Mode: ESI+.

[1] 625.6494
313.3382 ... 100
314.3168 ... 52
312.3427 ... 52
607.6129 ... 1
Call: Ion formula probably C40H83N2O2+. What was isolated is the M+2 isotope of that ion. Eluted at 38.9 min.

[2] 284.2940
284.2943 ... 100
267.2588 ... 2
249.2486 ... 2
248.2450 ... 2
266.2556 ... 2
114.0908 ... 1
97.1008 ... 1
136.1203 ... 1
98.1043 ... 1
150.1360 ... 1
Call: Ion formula probably C18H38NO+. Eluted at 38.7 min.

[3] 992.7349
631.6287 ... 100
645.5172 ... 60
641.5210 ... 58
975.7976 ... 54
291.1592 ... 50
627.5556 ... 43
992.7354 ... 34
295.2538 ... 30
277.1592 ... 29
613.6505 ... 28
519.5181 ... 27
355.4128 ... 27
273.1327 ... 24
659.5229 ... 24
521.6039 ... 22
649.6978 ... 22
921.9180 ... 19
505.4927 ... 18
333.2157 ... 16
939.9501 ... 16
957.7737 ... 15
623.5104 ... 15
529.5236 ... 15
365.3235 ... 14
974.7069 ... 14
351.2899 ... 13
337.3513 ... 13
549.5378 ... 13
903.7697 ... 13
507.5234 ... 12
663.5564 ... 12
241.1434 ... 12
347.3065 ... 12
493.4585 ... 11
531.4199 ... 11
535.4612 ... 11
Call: Ion formula probably C57H102NO12+. This scan alone may not settle the call. Eluted at 38.3 min.

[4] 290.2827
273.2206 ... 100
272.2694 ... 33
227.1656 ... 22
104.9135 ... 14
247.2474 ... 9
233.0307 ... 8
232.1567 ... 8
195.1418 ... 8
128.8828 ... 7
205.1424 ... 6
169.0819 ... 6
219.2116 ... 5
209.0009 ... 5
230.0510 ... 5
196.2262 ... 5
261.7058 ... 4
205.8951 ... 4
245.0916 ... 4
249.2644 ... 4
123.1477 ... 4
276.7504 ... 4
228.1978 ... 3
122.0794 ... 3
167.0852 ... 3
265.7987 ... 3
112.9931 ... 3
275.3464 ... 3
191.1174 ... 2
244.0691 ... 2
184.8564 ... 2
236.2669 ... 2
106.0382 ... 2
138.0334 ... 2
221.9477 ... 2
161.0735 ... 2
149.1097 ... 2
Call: Ion formula probably C20H36N+. Much of the strong signal is not assigned to this ion. Eluted at 39.1 min.

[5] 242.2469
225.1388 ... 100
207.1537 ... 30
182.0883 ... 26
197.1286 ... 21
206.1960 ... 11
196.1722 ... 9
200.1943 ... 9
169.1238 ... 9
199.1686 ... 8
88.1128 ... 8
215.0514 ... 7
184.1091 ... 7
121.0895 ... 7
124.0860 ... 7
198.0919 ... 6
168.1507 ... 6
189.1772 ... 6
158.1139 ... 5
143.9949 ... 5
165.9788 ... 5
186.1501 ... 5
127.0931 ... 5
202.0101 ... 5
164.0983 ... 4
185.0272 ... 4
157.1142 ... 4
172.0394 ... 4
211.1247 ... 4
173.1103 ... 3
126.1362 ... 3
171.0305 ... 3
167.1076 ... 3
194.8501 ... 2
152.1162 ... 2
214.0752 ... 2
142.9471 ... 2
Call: Ion formula probably C15H32NO+. This scan alone may not settle the call. Much of the strong signal is not assigned to this ion. Eluted at 38.6 min.

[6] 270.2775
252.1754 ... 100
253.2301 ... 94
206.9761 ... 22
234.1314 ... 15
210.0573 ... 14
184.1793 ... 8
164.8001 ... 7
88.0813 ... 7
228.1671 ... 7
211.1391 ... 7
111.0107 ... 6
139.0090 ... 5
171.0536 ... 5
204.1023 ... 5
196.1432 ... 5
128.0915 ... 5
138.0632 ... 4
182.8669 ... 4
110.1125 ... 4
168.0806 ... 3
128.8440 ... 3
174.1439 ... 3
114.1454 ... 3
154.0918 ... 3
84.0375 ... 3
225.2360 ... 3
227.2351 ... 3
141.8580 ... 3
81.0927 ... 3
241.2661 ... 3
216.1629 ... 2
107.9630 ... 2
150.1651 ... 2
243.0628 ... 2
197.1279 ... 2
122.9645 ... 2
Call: Ion formula probably C17H36NO+. This scan alone may not settle the call. Much of the strong signal is not assigned to this ion. Eluted at 38.6 min.

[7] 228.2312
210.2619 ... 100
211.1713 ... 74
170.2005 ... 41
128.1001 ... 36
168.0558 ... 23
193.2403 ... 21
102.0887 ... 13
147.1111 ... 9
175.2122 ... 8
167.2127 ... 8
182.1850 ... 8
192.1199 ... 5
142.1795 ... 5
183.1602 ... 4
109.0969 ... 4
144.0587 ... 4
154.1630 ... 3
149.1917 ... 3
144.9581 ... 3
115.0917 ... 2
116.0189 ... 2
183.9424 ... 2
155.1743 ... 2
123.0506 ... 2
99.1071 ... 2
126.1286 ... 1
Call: Ion formula probably C14H30NO+. This scan alone may not settle the call. Much of the strong signal is not assigned to this ion. Eluted at 39.3 min.

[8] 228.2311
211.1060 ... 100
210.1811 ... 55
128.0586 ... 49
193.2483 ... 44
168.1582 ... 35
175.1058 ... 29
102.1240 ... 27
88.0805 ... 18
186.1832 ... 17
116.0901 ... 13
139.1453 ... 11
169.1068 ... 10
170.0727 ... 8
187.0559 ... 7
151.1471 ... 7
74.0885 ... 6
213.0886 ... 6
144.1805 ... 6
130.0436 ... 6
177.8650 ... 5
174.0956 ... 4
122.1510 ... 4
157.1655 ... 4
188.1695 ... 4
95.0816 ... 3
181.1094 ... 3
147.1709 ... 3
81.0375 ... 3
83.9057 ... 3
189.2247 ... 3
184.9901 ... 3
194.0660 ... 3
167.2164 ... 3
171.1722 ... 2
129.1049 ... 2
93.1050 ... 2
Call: Ion formula probably C14H30NO+. This scan alone may not settle the call. Much of the strong signal is not assigned to this ion. Eluted at 38.2 min.

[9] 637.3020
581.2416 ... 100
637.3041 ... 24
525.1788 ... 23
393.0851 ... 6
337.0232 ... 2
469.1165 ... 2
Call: Losses from the precursor: C4H8 to 581.2416. Tentative formulas, best first: C29H49O15+ (score 0.81, explains 100%). If right, neutral C29H48O15, [M+H]+. Under C29H49O15+: fragment formulas: 581.2416 C25H41O15+, 525.1788 C21H33O15+, 393.0851 C11H21O15+. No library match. Eluted at 38.3 min.

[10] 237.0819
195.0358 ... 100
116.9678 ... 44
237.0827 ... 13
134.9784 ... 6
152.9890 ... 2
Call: Probably not a sample metabolite as such: calcium adduct ion, CaC8H21O3S+. Eluted at 38.9 min.

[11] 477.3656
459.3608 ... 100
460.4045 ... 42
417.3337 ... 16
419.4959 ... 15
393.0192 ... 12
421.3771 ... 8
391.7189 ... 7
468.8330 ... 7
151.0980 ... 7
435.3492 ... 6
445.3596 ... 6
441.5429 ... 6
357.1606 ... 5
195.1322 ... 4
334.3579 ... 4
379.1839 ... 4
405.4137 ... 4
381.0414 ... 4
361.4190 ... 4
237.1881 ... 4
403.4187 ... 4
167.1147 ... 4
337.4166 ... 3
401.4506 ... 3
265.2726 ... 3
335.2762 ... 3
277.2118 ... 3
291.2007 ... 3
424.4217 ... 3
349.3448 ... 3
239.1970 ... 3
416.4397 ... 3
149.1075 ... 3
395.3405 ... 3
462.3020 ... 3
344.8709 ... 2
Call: Ion formula probably C28H49N2O4+. This scan alone may not settle the call. Eluted at 39.0 min.

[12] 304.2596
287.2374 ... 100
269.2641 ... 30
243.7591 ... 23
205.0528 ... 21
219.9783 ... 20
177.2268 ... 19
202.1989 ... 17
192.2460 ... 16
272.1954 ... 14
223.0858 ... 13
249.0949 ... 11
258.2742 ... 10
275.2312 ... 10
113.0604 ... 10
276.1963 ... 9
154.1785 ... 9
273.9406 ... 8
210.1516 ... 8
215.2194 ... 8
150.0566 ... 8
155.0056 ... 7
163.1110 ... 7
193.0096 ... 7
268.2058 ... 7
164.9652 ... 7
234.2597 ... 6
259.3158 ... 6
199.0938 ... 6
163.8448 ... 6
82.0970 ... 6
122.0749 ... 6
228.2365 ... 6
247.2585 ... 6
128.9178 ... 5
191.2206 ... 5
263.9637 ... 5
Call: Ion formula C18H35NNaO+; adduct and structure open. This ion alone may not settle the call. Much of the strong signal is not assigned to this ion. Eluted at 38.8 min.

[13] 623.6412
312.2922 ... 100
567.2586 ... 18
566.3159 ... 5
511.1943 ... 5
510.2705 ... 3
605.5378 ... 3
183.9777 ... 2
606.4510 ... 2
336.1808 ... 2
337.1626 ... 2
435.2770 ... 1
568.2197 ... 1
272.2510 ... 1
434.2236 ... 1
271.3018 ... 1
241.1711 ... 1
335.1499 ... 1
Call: Ion formula C40H83N2O2+; adduct and structure open. This scan alone may not settle the call. Eluted at 39.3 min.

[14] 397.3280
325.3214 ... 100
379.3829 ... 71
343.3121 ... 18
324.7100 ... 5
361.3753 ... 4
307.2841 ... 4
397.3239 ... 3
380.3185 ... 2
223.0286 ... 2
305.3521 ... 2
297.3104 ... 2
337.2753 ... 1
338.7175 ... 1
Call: Ion formula C24H45O4+; adduct and structure open. This scan alone may not settle the call. Much of the strong signal is not assigned to this ion. Eluted at 39.1 min.

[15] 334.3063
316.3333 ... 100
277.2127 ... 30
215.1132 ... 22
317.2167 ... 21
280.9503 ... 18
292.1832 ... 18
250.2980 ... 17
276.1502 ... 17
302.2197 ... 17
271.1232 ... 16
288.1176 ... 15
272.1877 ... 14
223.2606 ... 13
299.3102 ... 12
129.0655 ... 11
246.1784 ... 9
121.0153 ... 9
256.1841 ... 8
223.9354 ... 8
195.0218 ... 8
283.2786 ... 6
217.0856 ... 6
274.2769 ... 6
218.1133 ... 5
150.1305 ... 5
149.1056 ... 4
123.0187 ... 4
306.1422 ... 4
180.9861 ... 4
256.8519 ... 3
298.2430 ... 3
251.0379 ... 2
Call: Ion formula probably C20H41NNaO+. This ion alone may not settle the call. Eluted at 38.6 min.

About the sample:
Sample origin: Homo sapiens
MS platform: LTQ Orbitrap Velos
Preparation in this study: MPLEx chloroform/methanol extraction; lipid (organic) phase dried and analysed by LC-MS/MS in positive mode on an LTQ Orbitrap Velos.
Method: lipidomics, positive mode
Treatment: MERS-CoV delta16 mutant infection
Material: Calu-3 2B4 cells
Time: 18 hours
Data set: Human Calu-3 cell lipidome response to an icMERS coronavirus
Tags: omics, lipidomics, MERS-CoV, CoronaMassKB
